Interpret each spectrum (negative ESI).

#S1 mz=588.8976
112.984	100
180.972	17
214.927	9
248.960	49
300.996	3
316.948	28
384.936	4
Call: Likely inorganic or metal-containing ion. Estimated probability 0.80. tR 8.2 min. Collision energy 40.

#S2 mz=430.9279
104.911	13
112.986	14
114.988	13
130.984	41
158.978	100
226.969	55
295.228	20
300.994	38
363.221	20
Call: Likely inorganic or metal-containing ion. Estimated probability 0.80. The spectrum may be mixed. tR 8.2 min. Collision energy 40.

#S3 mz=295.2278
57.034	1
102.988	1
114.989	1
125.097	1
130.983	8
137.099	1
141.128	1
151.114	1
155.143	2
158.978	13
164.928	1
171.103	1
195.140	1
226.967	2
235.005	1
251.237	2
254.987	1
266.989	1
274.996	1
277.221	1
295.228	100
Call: Mass differences fit CO2 to 251.237. tR 8.2 min. Collision energy 40.

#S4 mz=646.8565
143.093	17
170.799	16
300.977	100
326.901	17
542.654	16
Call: Likely inorganic or metal-containing ion. Estimated probability 0.65. tR 8.2 min. Collision energy 40.

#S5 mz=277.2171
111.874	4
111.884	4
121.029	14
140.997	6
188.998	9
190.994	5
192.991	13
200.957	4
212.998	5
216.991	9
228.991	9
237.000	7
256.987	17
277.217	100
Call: Ion formula probably C18H29O2-. This scan alone may not settle the call. The spectrum may be mixed. tR 8.2 min. Collision energy 40.

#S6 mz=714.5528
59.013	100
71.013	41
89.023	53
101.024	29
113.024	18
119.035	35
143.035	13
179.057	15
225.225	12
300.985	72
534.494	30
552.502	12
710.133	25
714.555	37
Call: Likely the lipid HexCer 34:1;O3 (C40H77NO9, [M-H]-). This scan alone may not settle the call. Estimated probability 0.73. tR 8.2 min. Collision energy 40.

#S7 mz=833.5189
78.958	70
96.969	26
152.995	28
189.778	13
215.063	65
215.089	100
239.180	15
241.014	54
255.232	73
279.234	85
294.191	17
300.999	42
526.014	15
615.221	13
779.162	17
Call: Ion formula C43H78O13P-; adduct and structure open. This scan alone may not settle the call. tR 8.2 min. Collision energy 40.

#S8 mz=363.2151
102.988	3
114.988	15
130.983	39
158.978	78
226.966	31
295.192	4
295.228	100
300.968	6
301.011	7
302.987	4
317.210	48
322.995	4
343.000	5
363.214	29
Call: Ion formula C19H32NaO5-; adduct and structure open. This ion alone may not settle the call. The spectrum may be mixed. tR 8.2 min. Collision energy 40.

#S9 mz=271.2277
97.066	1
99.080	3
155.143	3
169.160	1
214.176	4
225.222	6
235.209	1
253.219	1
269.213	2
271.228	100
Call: No annotation. tR 8.2 min. Collision energy 40.

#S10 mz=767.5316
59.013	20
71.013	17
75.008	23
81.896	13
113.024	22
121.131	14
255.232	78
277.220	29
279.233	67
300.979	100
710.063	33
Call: Unknown. tR 8.2 min. Collision energy 40.

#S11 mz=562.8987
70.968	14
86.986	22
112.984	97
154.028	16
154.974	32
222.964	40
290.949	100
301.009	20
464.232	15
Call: Likely inorganic or metal-containing ion. Estimated probability 0.80. tR 8.2 min. Collision energy 40.

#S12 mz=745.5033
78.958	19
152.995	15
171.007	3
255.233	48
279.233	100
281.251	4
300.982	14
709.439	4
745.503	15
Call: Ion formula probably C40H74O10P-. This spectrum alone may not be enough to confirm it. tR 8.2 min. Collision energy 40.

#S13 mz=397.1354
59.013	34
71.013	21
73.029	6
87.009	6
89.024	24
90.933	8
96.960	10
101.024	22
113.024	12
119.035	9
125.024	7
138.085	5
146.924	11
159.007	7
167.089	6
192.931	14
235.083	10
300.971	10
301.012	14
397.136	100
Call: Mass differences fit C12H20O10 to 73.029. tR 8.2 min. Collision energy 40.

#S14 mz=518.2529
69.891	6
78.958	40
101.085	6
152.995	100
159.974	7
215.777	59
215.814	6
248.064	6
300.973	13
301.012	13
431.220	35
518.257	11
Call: [M-H]- of LPS 18:3, C24H42NO9P. This scan alone may not settle the call. Estimated probability 0.90. tR 8.2 min. Collision energy 40.

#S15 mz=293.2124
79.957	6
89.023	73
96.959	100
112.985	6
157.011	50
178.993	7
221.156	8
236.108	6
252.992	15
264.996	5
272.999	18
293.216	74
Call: Ion formula probably C18H29O3-. This spectrum alone may not be enough to confirm it. The spectrum may be mixed. tR 8.2 min. Collision energy 40.

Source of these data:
Species: Triticum aestivum
MS platform: Thermo Q Exactive HF-X Orbitrap
Study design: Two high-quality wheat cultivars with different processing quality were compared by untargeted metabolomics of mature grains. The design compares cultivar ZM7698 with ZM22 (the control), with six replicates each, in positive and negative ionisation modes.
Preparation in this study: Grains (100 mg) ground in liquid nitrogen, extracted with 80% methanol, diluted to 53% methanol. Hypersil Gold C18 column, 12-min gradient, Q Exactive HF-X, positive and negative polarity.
Method: negative polarity, C18
Extract: 80% methanol
Material: grain
Strain: Zhengmai 7698
Dataset: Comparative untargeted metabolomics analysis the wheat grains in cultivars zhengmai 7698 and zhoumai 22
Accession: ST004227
